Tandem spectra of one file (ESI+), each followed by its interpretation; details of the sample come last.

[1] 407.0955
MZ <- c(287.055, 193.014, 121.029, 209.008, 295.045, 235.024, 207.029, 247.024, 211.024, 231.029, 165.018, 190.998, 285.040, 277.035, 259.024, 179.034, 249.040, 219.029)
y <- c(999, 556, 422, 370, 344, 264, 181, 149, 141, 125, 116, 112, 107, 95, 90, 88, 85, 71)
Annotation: Reads as metal adduct ion. Estimated probability 0.67. Elutes at 3.1 min.

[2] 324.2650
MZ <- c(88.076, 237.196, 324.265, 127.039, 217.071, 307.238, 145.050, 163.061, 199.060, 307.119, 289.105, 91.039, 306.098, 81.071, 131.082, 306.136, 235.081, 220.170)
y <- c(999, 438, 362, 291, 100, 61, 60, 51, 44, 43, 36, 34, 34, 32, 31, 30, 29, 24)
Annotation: Ion C18H34N3O2+, likely [M+H]+ of C18H33N3O2; structure open. Estimated probability 0.83. Elutes at 3.1 min.
Peak formulas, by exact mass: 324.265 C18H34N3O2+ precursor; 307.238 C18H31N2O2+ loss of NH3; 237.196 C14H25N2O+ loss of C4H9NO; 88.076 C4H10NO+

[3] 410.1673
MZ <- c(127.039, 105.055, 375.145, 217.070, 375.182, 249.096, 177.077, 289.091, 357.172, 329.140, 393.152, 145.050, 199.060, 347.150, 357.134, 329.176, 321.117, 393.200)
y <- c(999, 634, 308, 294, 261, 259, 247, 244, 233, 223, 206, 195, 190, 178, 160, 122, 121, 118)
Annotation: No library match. No formula scored well. Low-mass fragments fit 105.055 C4H9O3+. Elutes at 3.8 min.

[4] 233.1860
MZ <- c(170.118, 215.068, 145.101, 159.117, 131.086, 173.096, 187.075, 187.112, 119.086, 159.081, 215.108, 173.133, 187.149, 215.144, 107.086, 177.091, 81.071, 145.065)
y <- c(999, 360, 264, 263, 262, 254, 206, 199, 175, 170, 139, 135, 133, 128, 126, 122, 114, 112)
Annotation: Tentative composition C11H25N2O3+. This spectrum alone may not be enough to confirm it. Elutes at 3.2 min.

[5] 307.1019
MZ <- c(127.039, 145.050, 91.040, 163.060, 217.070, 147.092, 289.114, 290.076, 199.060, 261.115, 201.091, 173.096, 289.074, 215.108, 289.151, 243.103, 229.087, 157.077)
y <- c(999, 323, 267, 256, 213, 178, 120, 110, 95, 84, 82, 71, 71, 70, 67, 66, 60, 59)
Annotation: Tentative composition C12H19O9+. Estimated probability 0.59. Elutes at 3.0 min.
Peak formulas, by exact mass: 217.070 C9H13O6+ loss of C3H6O3; 199.060 C9H11O5+; 163.060 C6H11O5+; 145.050 C6H9O4+; 127.039 C6H7O3+; 91.040 C3H7O3+

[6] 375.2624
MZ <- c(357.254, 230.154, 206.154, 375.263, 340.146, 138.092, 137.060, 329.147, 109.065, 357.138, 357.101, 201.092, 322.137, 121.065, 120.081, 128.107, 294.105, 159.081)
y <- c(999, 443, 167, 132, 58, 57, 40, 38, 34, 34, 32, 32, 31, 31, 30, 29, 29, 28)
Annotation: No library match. Tentative formulas, best first: C22H35N2O3+ (75% of fragment height). Top candidate: [M+H]+ of C22H34N2O3. Under C22H35N2O3+: peaks explained: 357.254 C22H33N2O2+, 230.154 C15H20NO+, 206.154 C13H20NO+, 138.092 C8H12NO+, 137.060 C8H9O2+. Neutral losses: H2O to 357.254. Elutes at 3.3 min.

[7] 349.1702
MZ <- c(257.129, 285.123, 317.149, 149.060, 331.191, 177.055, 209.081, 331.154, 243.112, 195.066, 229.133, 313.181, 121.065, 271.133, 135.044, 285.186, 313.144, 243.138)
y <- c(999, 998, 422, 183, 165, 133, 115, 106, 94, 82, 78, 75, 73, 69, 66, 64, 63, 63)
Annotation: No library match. No formula scored well. Elutes at 4.3 min.

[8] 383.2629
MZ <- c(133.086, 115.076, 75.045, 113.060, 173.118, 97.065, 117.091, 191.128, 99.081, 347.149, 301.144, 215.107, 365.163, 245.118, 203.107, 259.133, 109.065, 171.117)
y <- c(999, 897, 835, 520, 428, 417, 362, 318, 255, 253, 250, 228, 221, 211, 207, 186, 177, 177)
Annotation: Ion C18H39O8+, likely [M+H]+ of C18H38O8; structure open. Estimated probability 0.85. Elutes at 3.5 min.
Peak formulas, by exact mass: 203.107 C13H15O2+; 191.128 C9H19O4+; 173.118 C9H17O3+; 171.117 C13H15+; 133.086 C6H13O3+; 117.091 C6H13O2+; 115.076 C6H11O2+; 113.060 C6H9O2+; 109.065 C7H9O+; 99.081 C6H11O+; 97.065 C6H9O+; 75.045 C3H7O2+

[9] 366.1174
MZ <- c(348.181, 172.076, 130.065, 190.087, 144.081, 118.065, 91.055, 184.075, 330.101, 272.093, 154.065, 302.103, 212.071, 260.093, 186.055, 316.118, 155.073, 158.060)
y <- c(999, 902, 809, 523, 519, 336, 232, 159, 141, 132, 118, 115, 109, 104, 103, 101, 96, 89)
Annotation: Ion C17H20NO8+, likely [M+H]+ of C17H19NO8; structure open. Estimated probability 0.91. Elutes at 3.0 min.
Peak formulas, by exact mass: 302.103 C16H16NO5+ loss of CH2O2 + H2O; 272.093 C15H14NO4+ loss of C2H6O4; 260.093 C14H14NO4+; 212.071 C13H10NO2+; 190.087 C11H12NO2+; 186.055 C11H8NO2+; 172.076 C11H10NO+; 158.060 C10H8NO+; 154.065 C11H8N+; 144.081 C10H10N+; 130.065 C9H8N+; 118.065 C8H8N+; 91.055 C7H7+

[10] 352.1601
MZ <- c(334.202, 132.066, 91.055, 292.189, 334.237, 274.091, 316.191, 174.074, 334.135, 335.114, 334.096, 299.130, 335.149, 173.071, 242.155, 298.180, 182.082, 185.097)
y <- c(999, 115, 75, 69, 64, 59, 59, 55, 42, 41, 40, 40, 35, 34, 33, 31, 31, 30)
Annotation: The ion is C14H26NO9+. A better scan would help confirm this. Elutes at 3.0 min.

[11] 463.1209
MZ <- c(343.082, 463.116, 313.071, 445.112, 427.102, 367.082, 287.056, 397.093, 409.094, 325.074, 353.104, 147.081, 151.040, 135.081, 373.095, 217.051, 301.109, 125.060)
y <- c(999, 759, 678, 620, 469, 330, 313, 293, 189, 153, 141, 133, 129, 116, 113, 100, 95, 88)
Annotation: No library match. No formula scored well. Neutral losses: H2O to 445.112, 2 H2O to 427.102. Low-mass fragments fit 125.060 C7H9O2+. Elutes at 3.4 min.

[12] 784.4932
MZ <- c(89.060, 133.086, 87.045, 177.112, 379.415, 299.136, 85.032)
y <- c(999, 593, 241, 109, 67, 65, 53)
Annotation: [M+NH4]+ of C34H70O18, probably HO-PEG17-OH, OCCOCCOCCOCCOCCOCCOCCOCCOCCOCCOCCOCCOCCOCCOCCOCCOCCO. Estimated probability 0.87. Elutes at 3.5 min.
Chance of each structure for C34H70O18 [M+NH4]+: HO-PEG17-OH, OCCOCCOCCOCCOCCOCCOCCOCCOCCOCCOCCOCCOCCOCCOCCOCCOCCO (87%); something else (13%)
Peak formulas, by exact mass: 299.136 C11H23O9+; 177.112 C8H17O4+; 133.086 C6H13O3+; 89.060 C4H9O2+; 87.045 C4H7O2+

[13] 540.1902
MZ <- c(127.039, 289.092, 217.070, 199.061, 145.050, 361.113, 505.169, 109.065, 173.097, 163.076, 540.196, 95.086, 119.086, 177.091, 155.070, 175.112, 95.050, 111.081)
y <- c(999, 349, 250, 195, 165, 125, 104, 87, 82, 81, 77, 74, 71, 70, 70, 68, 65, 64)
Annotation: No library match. Tentative formulas, best first: C25H34NO10S+ (95% of fragment height); C19H35NNaO15+ (95% of fragment height). Low-mass fragments fit 119.086 C9H11+, 95.086 C7H11+, 95.050 C6H7O+. Elutes at 3.7 min.

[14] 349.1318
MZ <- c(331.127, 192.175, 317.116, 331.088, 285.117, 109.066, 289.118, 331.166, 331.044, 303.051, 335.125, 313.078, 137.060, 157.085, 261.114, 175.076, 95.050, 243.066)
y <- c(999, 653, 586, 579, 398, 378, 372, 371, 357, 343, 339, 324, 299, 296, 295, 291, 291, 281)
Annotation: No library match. No formula scored well. Neutral losses: CH2O2 + H2O to 285.117. Low-mass fragments fit 109.066 C7H9O+, 95.050 C6H7O+. Elutes at 2.9 min.

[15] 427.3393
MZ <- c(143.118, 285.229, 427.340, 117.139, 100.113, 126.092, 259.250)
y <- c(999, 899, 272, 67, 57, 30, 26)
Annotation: Tentative composition C21H43N6O3+. Estimated probability 0.64. Elutes at 3.2 min.
Chance of each structure for C21H42N6O3 [M+H]+: O=C1NCCCCCCNC(=O)NCCCCCCNC(=O)NCCCCCCN1 (in silico) (14%); something else (86%)
Peak formulas, by exact mass: 427.340 C21H43N6O3+ precursor; 285.229 C14H29N4O2+; 143.118 C7H15N2O+; 117.139 C6H17N2+; 100.113 C6H14N+

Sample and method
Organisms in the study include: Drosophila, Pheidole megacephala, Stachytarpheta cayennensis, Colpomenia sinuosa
Mass spectrometer: Q Exactive
Extract: methanol (100%)
Latitude and longitude as deposited: 21.62 N, 158.02 W
Material: seawater dissolved organic matter
Method: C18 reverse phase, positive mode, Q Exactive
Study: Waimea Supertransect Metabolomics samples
